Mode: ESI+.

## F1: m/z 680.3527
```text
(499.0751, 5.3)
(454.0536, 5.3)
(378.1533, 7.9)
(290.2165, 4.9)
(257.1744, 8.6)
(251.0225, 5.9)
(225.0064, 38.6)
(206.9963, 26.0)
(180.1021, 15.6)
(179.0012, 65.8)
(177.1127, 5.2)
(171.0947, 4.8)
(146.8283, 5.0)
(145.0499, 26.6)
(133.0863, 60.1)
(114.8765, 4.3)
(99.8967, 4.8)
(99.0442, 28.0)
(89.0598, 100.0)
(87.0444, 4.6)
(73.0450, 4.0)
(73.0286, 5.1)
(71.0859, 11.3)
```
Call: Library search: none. No confident formula. Fragments with one fitting formula: 145.0499 C6H9O4+, 133.0863 C6H13O3+, 99.0442 C5H7O2+, 89.0598 C4H9O2+, 73.0286 C3H5O2+, 71.0859 C5H11+. Possible markers: 133.0863 (polyethylene glycol unit), 89.0598 (polyethylene glycol unit). RT 241 s.

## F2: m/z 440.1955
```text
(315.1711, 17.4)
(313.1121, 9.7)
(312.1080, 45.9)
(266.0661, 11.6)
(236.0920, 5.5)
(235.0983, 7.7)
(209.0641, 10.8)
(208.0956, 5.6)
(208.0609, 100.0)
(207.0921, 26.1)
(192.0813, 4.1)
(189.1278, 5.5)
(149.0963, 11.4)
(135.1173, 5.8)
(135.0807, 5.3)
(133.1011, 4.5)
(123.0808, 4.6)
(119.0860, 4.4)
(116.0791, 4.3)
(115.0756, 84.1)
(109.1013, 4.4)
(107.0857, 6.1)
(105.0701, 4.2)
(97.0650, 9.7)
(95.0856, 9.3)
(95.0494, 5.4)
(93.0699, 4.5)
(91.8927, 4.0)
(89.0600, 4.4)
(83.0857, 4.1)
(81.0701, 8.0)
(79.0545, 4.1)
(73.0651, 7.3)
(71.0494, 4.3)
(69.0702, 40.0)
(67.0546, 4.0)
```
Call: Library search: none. No confident formula. Fragments with one fitting formula: 149.0963 C10H13O+, 135.1173 C10H15+, 135.0807 C9H11O+, 115.0756 C6H11O2+, 107.0857 C8H11+, 97.0650 C6H9O+, 95.0856 C7H11+, 95.0494 C6H7O+, 81.0701 C6H9+, 73.0651 C4H9O+, 69.0702 C5H9+. RT 244 s.

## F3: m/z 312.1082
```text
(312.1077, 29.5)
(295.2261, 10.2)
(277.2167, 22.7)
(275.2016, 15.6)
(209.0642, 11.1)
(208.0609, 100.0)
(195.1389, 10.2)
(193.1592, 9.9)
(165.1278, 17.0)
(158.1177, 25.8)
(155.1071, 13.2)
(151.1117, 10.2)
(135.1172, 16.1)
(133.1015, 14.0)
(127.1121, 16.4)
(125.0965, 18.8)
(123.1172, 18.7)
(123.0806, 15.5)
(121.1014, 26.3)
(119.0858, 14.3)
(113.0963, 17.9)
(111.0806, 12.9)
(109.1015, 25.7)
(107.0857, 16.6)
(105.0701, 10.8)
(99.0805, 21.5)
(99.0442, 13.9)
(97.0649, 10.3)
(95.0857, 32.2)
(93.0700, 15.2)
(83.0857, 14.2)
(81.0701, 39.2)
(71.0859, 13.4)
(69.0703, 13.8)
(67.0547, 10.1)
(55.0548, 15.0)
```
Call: Ion C14H18NO7+, likely [M+H]+ of C14H17NO7; structure open. Confidence 0.82. RT 245 s.
Peak assignments: 55.0548: C4H7+; 67.0547: C5H7+; 69.0703: C5H9+; 71.0859: C5H11+; 81.0701: C6H9+; 83.0857: C6H11+; 93.0700: C7H9+; 95.0857: C7H11+; 97.0649: C6H9O+; 99.0442: C5H7O2+; 99.0805: C6H11O+; 105.0701: C8H9+; 107.0857: C8H11+; 109.1015: C8H13+; 111.0806: C7H11O+; 113.0963: C7H13O+; 119.0858: C9H11+; 121.1014: C9H13+; 123.0806: C8H11O+; 123.1172: C9H15+; 125.0965: C8H13O+; 127.1121: C8H15O+; 133.1015: C10H13+; 135.1172: C10H15+; 151.1117: C10H15O+; 155.1071: C9H15O2+; 165.1278: C11H17O+; 208.0609: C10H10NO4+; 312.1077: C14H18NO7+ precursor

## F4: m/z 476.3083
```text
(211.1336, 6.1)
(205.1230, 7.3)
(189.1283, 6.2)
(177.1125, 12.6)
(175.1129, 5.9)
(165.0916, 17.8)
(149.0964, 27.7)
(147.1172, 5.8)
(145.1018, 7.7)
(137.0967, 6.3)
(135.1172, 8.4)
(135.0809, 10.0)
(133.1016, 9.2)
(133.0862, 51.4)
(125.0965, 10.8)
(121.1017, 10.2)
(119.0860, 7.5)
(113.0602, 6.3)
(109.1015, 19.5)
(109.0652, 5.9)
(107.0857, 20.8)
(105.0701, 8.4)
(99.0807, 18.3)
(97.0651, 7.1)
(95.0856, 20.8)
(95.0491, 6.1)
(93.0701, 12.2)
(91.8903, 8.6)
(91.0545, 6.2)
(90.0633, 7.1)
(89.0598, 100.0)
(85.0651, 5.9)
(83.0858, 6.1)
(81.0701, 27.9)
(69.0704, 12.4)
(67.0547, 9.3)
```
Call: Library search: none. No confident formula. Fragments with one fitting formula: 165.0916 C10H13O2+, 149.0964 C10H13O+, 147.1172 C11H15+, 145.1018 C11H13+, 137.0967 C9H13O+, 135.1172 C10H15+, 135.0809 C9H11O+, 133.1016 C10H13+, 133.0862 C6H13O3+, 125.0965 C8H13O+, 121.1017 C9H13+, 119.0860 C9H11+, 113.0602 C6H9O2+, 109.1015 C8H13+, 109.0652 C7H9O+, 107.0857 C8H11+, 105.0701 C8H9+, 99.0807 C6H11O+, 97.0651 C6H9O+, 95.0856 C7H11+, 95.0491 C6H7O+, 93.0701 C7H9+, 91.0545 C7H7+, 89.0598 C4H9O2+, 85.0651 C5H9O+, 83.0858 C6H11+, 81.0701 C6H9+, 69.0704 C5H9+, 67.0547 C5H7+. Possible markers: 133.0862 (polyethylene glycol unit), 89.0598 (polyethylene glycol unit). RT 249 s.

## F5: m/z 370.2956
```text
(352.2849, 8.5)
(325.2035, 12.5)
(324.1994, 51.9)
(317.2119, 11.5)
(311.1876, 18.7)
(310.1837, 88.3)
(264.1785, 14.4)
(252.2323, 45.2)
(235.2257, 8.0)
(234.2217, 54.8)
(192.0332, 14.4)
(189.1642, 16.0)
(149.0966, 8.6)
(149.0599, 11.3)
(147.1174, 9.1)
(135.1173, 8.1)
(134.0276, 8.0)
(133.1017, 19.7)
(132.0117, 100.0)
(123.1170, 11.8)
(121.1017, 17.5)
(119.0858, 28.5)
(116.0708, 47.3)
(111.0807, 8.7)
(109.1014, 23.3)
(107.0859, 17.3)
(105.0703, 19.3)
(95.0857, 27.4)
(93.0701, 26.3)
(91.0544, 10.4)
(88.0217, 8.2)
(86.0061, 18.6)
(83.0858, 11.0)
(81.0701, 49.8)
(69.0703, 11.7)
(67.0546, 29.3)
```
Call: Ion formula C21H40NO4+; adduct and structure open. This scan alone may not settle the call. Confidence 0.98. RT 254 s.
Peak assignments: 67.0546: C5H7+; 69.0703: C5H9+; 81.0701: C6H9+; 83.0858: C6H11+; 91.0544: C7H7+; 93.0701: C7H9+; 95.0857: C7H11+; 105.0703: C8H9+; 107.0859: C8H11+; 109.1014: C8H13+; 111.0807: C7H11O+; 116.0708: C5H10NO2+; 119.0858: C9H11+; 121.1017: C9H13+; 123.1170: C9H15+; 133.1017: C10H13+; 135.1173: C10H15+; 147.1174: C11H15+; 149.0599: C9H9O2+; 149.0966: C10H13O+; 189.1642: C14H21+; 234.2217: C16H28N+; 252.2323: C16H30NO+; 352.2849: C21H38NO3+ (loss of H2O)

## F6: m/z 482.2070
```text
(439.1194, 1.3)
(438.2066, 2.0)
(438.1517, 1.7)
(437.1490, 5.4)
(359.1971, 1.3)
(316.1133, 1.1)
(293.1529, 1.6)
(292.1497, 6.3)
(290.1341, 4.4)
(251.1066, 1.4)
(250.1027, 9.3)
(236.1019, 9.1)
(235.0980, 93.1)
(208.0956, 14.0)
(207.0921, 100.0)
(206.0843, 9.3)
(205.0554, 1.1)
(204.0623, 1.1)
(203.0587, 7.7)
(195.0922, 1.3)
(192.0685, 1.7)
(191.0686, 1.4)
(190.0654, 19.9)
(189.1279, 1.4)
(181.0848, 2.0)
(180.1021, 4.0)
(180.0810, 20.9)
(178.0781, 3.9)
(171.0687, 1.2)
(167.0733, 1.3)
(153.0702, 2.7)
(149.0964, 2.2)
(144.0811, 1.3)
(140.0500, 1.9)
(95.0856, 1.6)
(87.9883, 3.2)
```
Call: Tentative composition C24H29ClN7O2+. Confidence 0.61. RT 258 s.
Peak assignments: 180.0810: C13H10N+; 190.0654: C14H8N+; 203.0587: C8H12ClN2O2+; 207.0921: C14H11N2+; 235.0980: C14H11N4+; 437.1490: C22H22ClN6O2+ (loss of C2H7N)

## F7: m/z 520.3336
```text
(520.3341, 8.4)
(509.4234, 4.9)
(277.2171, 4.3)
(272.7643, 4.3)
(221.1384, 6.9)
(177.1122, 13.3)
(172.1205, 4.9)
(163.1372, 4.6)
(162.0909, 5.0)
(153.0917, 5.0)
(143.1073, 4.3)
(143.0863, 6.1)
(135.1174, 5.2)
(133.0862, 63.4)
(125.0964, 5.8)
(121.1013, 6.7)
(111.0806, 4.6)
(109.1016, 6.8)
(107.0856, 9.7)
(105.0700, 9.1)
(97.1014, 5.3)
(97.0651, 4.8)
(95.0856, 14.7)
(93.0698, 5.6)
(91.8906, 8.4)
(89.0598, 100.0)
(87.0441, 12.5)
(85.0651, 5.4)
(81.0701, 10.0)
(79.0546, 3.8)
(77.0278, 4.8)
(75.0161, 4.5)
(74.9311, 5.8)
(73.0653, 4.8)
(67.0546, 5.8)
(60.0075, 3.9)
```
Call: Likely undecaethylene glycol, OCCOCCOCCOCCOCCOCCOCCOCCOCCOCCOCCO (C22H46O12, [M+NH4]+). Confidence 0.83. RT 258 s.
Possible structures for C22H46O12 [M+NH4]+ (probability): undecaethylene glycol, OCCOCCOCCOCCOCCOCCOCCOCCOCCOCCOCCO, p=0.83; something else, p=0.17
Peak assignments: 67.0546: C5H7+; 73.0653: C4H9O+; 81.0701: C6H9+; 85.0651: C5H9O+; 87.0441: C4H7O2+; 89.0598: C4H9O2+ from *CCOCCO; 93.0698: C7H9+; 95.0856: C7H11+; 97.0651: C6H9O+; 97.1014: C7H13+; 105.0700: C8H9+; 107.0856: C8H11+; 109.1016: C8H13+; 111.0806: C7H11O+; 121.1013: C9H13+; 125.0964: C8H13O+; 133.0862: C6H13O3+ from *CCOCCOCCO; 135.1174: C10H15+; 143.0863: C11H11+; 143.1073: C8H15O2+; 153.0917: C9H13O2+; 162.0909: C10H12NO+; 177.1122: C8H17O4+ from *CCOCCOCCOCCO; 221.1384: C10H21O5+ from *CCOCCOCCOCCOCCO; 277.2171: C18H29O2+; 520.3341: C22H50NO12+ precursor

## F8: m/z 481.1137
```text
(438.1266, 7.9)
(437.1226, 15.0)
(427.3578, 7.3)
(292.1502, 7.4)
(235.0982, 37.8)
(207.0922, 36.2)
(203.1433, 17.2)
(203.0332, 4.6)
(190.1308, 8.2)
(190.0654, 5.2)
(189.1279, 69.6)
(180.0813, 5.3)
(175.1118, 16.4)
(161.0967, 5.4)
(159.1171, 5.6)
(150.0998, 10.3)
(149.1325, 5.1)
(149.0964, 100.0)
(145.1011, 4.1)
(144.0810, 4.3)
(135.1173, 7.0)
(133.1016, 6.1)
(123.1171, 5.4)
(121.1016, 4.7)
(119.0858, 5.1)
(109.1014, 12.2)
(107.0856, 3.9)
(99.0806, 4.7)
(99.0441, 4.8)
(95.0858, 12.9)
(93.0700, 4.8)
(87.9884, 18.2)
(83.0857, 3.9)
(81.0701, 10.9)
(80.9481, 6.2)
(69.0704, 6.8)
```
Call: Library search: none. No confident formula. Fragments with one fitting formula: 159.1171 C12H15+, 149.1325 C11H17+, 149.0964 C10H13O+, 135.1173 C10H15+, 133.1016 C10H13+, 123.1171 C9H15+, 119.0858 C9H11+, 109.1014 C8H13+, 95.0858 C7H11+, 81.0701 C6H9+, 69.0704 C5H9+. RT 261 s.

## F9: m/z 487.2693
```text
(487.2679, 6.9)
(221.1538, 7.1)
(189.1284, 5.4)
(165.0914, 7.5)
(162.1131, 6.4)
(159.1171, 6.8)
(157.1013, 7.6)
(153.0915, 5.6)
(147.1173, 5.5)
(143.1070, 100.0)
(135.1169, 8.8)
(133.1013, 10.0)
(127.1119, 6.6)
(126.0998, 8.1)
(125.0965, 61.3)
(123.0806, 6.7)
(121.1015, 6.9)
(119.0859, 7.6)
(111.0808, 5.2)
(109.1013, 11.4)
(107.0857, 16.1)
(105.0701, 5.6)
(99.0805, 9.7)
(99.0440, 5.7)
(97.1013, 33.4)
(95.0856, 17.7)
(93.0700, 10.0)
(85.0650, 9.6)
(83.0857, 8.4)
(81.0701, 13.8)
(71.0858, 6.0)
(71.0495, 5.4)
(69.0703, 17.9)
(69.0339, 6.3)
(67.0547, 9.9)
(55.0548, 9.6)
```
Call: Tentative composition C28H39O7+. Confidence 0.84. RT 268 s.
Peak assignments: 55.0548: C4H7+; 67.0547: C5H7+; 69.0339: C4H5O+; 69.0703: C5H9+; 71.0495: C4H7O+; 71.0858: C5H11+; 81.0701: C6H9+; 83.0857: C6H11+; 85.0650: C5H9O+; 93.0700: C7H9+; 95.0856: C7H11+; 97.1013: C7H13+; 99.0440: C5H7O2+; 99.0805: C6H11O+; 105.0701: C8H9+; 107.0857: C8H11+; 109.1013: C8H13+; 111.0808: C7H11O+; 119.0859: C9H11+; 121.1015: C9H13+; 123.0806: C8H11O+; 125.0965: C8H13O+; 127.1119: C8H15O+; 133.1013: C10H13+; 135.1169: C10H15+; 143.1070: C8H15O2+; 147.1173: C11H15+; 153.0915: C9H13O2+; 157.1013: C12H13+; 159.1171: C12H15+; 165.0914: C10H13O2+; 189.1284: C13H17O+; 221.1538: C14H21O2+; 487.2679: C28H39O7+ precursor

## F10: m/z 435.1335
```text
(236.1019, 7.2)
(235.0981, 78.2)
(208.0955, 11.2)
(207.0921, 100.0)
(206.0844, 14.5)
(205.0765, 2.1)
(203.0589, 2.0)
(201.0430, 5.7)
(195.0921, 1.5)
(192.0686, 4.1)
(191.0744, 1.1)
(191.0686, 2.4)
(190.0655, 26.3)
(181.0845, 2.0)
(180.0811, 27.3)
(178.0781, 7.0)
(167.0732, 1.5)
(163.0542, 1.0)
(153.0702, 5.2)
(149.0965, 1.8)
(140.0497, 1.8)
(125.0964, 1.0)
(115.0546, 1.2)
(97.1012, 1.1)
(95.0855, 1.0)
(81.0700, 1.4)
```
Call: Ion C22H20ClN6O2+, likely [M+H]+ of C22H19ClN6O2; structure open. Confidence 0.81. RT 269 s.
Peak assignments: 153.0702: C12H9+; 180.0811: C13H10N+; 190.0655: C14H8N+; 201.0430: C8H10ClN2O2+; 206.0844: C14H10N2+•; 207.0921: C14H11N2+; 235.0981: C14H11N4+

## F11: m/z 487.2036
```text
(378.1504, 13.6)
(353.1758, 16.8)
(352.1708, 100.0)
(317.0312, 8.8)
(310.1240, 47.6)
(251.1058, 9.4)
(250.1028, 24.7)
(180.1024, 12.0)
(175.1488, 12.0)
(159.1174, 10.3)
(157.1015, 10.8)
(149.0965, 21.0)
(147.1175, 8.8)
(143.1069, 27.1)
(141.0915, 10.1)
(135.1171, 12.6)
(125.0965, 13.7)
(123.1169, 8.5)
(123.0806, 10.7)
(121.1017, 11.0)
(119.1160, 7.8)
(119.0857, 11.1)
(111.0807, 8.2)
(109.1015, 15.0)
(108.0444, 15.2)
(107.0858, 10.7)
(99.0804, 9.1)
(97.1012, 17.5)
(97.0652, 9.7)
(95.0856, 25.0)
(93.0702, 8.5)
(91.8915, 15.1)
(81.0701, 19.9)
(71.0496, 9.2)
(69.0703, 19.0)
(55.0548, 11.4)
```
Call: Ion C29H28FN2O4+, likely [M+H]+ of C29H27FN2O4; structure open. This scan alone may not settle the call. Confidence 0.89. RT 272 s.
Possible structures for C29H27FN2O4 [M+H]+ (probability): CC(C)c1c(C(=O)Nc2ccc(O)cc2)c(-c2ccccc2)c(-c2ccc(F)cc2)n1CCC(=O)O (in silico), p=0.18; something else, p=0.82
Peak assignments: 55.0548: C4H7+; 69.0703: C5H9+; 71.0496: C4H7O+; 81.0701: C6H9+; 93.0702: C7H9+; 95.0856: C7H11+; 97.0652: C6H9O+; 97.1012: C7H13+; 99.0804: C6H11O+; 107.0858: C8H11+; 108.0444: C6H6NO+; 109.1015: C8H13+; 111.0807: C7H11O+; 119.0857: C9H11+; 123.0806: C8H11O+; 123.1169: C9H15+; 125.0965: C8H13O+; 135.1171: C10H15+; 141.0915: C8H13O2+; 143.1069: C8H15O2+; 149.0965: C10H13O+; 157.1015: C12H13+; 250.1028: C17H13FN+

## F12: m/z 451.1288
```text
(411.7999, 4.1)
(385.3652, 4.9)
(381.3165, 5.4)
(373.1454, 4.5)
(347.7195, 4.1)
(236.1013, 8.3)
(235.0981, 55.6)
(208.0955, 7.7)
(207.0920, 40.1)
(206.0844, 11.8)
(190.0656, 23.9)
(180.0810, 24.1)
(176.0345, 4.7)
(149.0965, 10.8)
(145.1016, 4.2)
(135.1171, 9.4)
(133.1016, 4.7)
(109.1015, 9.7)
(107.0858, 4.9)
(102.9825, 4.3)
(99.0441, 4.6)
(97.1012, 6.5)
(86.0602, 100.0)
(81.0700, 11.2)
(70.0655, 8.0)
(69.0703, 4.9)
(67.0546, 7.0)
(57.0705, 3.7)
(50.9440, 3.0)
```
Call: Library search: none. Formula candidates: C19H23N4O7S+ 0.62. Top candidate: [M+H]+ of C19H22N4O7S. If C19H23N4O7S+: peaks explained: 235.0981 C14H11N4+, 206.0844 C8H16NO3S+, 176.0345 C9H6NO3+, 149.0965 C10H13O+, 145.1016 C11H13+, 135.1171 C10H15+, 133.1016 C10H13+, 109.1015 C8H13+, 107.0858 C8H11+, 99.0441 C5H7O2+, 97.1012 C7H13+, 86.0602 C4H8NO+, 81.0700 C6H9+, 70.0655 C4H8N+, 69.0703 C5H9+, 67.0546 C5H7+. RT 274 s.

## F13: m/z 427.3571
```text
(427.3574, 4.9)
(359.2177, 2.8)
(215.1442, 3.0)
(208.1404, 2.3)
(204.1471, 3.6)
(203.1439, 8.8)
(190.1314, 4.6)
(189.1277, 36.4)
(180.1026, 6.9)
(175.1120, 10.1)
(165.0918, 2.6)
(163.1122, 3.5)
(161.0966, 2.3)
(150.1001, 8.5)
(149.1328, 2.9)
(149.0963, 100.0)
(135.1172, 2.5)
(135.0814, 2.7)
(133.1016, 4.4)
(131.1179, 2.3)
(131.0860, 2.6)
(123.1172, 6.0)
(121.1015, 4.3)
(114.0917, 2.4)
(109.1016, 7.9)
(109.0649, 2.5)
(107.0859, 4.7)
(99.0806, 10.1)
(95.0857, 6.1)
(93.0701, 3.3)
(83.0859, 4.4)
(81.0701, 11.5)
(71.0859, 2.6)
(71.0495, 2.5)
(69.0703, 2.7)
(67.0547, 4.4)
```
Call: Ion C29H47O2+, likely [M+H]+ of C29H46O2; structure open. Confidence 0.82. RT 286 s.
Possible structures for C29H46O2 [M+H]+ (probability): CC(C)=CCCC(C)=CCCC(C)CCCC1(C)CCc2c(C)c(O)c(C)c(C)c2O1, p=0.14; CC(=CCCC1(C)CCc2c(C)cc(C)c(C)c2O1)CCC=C(C)CCCC(C)CO (in silico), p=0.09; something else, p=0.77
Peak assignments: 67.0547: C5H7+; 81.0701: C6H9+; 83.0859: C6H11+; 95.0857: C7H11+; 99.0806: C6H11O+; 107.0859: C8H11+; 109.1016: C8H13+; 121.1015: C9H13+; 123.1172: C9H15+; 133.1016: C10H13+; 149.0963: C10H13O+; 175.1120: C12H15O+; 189.1277: C13H17O+; 203.1439: C14H19O+; 427.3574: C29H47O2+ precursor

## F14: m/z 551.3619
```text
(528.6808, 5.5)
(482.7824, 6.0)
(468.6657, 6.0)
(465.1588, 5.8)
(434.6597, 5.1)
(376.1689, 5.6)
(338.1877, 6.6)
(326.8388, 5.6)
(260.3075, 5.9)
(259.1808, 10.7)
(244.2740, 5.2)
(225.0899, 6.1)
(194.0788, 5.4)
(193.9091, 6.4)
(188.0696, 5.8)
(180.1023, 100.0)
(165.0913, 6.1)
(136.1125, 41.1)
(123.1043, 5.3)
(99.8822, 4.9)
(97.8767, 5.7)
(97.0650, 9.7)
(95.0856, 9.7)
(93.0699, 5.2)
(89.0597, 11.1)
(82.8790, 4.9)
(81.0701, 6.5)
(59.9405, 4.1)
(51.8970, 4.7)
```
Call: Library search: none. No confident formula. Fragments with one fitting formula: 165.0913 C10H13O2+, 136.1125 C9H14N+, 97.0650 C6H9O+, 95.0856 C7H11+, 93.0699 C7H9+, 89.0597 C4H9O2+, 81.0701 C6H9+. RT 290 s.

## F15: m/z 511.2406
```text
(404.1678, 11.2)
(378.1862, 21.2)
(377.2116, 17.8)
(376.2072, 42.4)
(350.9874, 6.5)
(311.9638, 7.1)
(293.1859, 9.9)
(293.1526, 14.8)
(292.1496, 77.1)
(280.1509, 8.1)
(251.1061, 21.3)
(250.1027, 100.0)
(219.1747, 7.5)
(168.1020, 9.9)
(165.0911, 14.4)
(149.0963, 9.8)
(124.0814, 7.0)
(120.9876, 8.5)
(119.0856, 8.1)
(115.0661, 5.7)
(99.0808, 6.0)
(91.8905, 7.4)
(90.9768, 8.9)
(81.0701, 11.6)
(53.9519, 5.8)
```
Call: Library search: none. No confident formula. Fragments with one fitting formula: 149.0963 C10H13O+, 119.0856 C9H11+, 99.0808 C6H11O+, 81.0701 C6H9+. RT 313 s.

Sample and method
Organism: Homo sapiens
Mass spectrometer: Q Exactive
Study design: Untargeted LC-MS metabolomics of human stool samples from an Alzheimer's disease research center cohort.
Material: stool
Study: U19 Stanford ADRC Samples
